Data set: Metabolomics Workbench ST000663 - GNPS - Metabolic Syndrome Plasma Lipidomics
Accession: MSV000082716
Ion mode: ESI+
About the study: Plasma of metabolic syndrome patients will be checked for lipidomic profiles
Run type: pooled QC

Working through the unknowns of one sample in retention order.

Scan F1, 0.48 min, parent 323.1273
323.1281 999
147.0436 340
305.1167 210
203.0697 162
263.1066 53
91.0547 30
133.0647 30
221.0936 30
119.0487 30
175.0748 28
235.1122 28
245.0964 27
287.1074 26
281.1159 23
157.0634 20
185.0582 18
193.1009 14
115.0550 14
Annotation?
Ion C20H19O4+, likely [M+H]+ of C20H18O4; structure open. This scan alone may not settle the call.
Peaks: 91.0547 = C7H7+ | 115.0550 = C9H7+ | 119.0487 = C8H7O+ | 133.0647 = C9H9O+ | 147.0436 = C9H7O2+ | 175.0748 = C11H11O2+ | 193.1009 = C15H13+ | 203.0697 = C12H11O3+ | 235.1122 = C17H15O+ | 245.0964 = C18H13O+ | 263.1066 = C18H15O2+ | 281.1159 = C18H17O3+ | 287.1074 = C20H15O2+ | 305.1167 = C20H17O3+ | 323.1281 = C20H19O4+ precursor

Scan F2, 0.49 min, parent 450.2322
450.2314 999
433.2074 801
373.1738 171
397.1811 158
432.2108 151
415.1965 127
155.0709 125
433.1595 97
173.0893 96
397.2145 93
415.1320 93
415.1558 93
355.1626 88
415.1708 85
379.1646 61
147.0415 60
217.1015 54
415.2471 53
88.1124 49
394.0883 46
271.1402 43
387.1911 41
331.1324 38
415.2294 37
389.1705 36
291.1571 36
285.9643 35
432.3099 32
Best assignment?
Composition C20H36NO10+; not identified further. Class: Carboxylic acids and derivatives. This scan alone may not settle the call.
Peaks: 155.0709 = C8H11O3+ | 217.1015 = C17H13+ | 291.1571 = C17H23O4+ | 355.1626 = C17H25NO7+• | 373.1738 = C17H27NO8+• | 415.1965 = C20H31O9+ | 433.2074 = C20H33O10+ | 450.2314 = C20H36NO10+ precursor

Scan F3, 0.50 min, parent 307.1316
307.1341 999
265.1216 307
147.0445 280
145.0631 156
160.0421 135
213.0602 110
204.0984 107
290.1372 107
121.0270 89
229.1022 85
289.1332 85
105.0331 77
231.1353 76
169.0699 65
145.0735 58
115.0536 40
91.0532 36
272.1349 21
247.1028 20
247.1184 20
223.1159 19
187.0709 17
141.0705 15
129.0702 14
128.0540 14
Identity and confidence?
Ion formula probably C20H19O3+.

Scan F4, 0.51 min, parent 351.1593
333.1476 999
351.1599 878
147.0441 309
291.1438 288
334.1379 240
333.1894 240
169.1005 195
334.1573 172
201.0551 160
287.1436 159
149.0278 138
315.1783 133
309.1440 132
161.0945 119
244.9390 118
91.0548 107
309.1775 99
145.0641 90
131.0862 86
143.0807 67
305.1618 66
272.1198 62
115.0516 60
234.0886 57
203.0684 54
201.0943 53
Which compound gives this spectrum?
Ion formula probably C22H23O4+.
Peaks: 91.0548 = C7H7+ | 131.0862 = C10H11+ | 145.0641 = C10H9O+ | 147.0441 = C9H7O2+ | 169.1005 = C13H13+ | 201.0551 = C12H9O3+ | 287.1436 = C21H19O+ | 333.1476 = C22H21O3+ | 334.1573 = C22H22O3+• | 351.1599 = C22H23O4+ precursor

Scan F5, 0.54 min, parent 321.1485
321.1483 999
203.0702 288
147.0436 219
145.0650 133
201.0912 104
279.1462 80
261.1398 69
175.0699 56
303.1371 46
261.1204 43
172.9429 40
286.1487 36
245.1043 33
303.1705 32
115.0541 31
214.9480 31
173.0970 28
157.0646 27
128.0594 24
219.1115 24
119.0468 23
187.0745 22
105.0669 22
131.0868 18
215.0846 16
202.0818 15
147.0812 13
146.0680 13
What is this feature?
Ion formula probably C21H21O3+.
Peaks: 115.0541 = C9H7+ | 145.0650 = C10H9O+ | 147.0436 = C9H7O2+ | 147.0812 = C10H11O+ | 157.0646 = C11H9O+ | 187.0745 = C12H11O2+ | 201.0912 = C13H13O2+ | 203.0702 = C12H11O3+ | 215.0846 = C17H11+ | 303.1371 = C21H19O2+ | 321.1483 = C21H21O3+ precursor
Candidates for C21H20O3 [M+H]+, with the chance of each: 0.12 Cc1ccc(C=CC(=O)CC(=O)C=Cc2ccc(O)cc2)cc1C | 0.12 Cc1ccc(C=CC(=O)c2cc3c(cc2O)OC(C)(C)C=C3)cc1 | 0.10 Cc1ccc(C=CC(=O)c2ccc3c(c2O)C=CC(C)(C)O3)cc1 | 0.66 not listed

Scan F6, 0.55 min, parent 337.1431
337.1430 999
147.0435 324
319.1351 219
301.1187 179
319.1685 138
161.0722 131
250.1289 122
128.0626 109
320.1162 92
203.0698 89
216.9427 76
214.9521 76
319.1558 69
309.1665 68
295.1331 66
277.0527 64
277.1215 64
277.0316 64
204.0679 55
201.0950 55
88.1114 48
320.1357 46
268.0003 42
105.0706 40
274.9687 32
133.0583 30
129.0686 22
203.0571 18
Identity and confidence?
Ion formula probably C21H21O4+.

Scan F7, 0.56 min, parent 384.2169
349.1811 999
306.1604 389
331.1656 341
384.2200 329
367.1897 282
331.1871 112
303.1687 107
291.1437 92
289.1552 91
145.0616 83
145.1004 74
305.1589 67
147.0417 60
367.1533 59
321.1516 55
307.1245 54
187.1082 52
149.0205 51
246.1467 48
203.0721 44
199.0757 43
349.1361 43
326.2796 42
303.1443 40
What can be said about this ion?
Ion formula probably C23H30NO4+.
Peaks: 145.1004 = C11H13+ | 199.0757 = C13H11O2+ | 306.1604 = C21H22O2+• | 349.1811 = C23H25O3+ | 367.1897 = C23H27O4+ | 384.2200 = C23H30NO4+ precursor

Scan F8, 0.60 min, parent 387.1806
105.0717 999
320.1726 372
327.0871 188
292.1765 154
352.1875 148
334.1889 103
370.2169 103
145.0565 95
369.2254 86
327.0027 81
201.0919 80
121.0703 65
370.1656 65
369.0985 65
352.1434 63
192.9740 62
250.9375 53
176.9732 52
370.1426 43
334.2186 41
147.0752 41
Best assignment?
Ion formula probably C22H27O6+.

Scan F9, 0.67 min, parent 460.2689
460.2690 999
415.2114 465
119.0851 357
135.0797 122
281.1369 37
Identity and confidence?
Ion formula probably C26H38NO6+.
Peaks: 119.0851 = C9H11+ | 135.0797 = C9H11O+ | 281.1369 = C15H21O5+ | 415.2114 = C24H31O6+ | 460.2690 = C26H38NO6+ precursor

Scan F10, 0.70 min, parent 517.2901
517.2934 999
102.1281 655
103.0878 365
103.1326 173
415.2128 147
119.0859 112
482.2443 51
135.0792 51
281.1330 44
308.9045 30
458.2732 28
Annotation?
Low-mass fragments fit 119.0859 C9H11+, 102.1281 C6H16N+.

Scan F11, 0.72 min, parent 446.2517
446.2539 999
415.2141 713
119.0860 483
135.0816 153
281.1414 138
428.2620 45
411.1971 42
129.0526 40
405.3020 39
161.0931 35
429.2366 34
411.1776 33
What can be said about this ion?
Composition C25H36NO6+; not identified further. This scan alone may not settle the call.

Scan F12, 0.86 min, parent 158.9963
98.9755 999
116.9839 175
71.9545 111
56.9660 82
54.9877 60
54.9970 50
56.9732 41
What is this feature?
Likely inorganic or metal-containing ion.

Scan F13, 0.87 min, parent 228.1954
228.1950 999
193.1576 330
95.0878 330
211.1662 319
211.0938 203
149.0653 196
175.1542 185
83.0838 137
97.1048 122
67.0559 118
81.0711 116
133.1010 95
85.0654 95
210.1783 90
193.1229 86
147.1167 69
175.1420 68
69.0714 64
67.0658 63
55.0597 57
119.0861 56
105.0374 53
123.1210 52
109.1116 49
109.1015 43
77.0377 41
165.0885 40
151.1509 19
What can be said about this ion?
Composition C13H26NO2+; not identified further.

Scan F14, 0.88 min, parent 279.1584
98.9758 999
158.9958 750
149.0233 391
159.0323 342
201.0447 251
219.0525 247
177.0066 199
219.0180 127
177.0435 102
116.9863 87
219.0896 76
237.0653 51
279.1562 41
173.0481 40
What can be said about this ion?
Reads as calcium adduct ion (CaC10H27N2O4+).

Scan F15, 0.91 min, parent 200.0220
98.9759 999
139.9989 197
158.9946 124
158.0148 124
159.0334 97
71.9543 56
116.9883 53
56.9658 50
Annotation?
Reads as calcium adduct ion (CaC6H10NO4+).

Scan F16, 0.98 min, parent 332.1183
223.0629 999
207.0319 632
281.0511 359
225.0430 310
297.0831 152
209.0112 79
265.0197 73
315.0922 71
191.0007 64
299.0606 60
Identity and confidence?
Likely siloxane background ion.

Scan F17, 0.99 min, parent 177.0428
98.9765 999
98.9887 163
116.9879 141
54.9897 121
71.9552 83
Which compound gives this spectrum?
Likely metal adduct ion.

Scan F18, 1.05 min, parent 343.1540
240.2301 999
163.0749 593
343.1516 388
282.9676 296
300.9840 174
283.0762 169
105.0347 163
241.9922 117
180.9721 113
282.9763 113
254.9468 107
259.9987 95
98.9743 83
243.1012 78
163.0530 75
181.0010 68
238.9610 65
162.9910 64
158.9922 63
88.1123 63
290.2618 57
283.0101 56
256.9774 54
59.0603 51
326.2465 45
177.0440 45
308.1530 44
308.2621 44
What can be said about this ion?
Composition C20H23O5+; not identified further. This scan alone may not settle the call.

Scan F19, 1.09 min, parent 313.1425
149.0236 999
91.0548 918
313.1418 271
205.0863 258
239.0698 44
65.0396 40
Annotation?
Likely Benzyl butyl phthalate, CCCCOC(=O)c1ccccc1C(=O)OCc1ccccc1 or a close isomer (C19H20O4, [M+H]+). Class: Benzene and substituted derivatives.
Peaks: 91.0548 = C7H7+ | 149.0236 = C8H5O3+ | 205.0863 = C12H13O3+ | 239.0698 = C15H11O3+ | 313.1418 = C19H21O4+ precursor
Candidates for C19H20O4 [M+H]+, with the chance of each: 0.44 Benzyl butyl phthalate, CCCCOC(=O)c1ccccc1C(=O)OCc1ccccc1 | 0.56 not listed
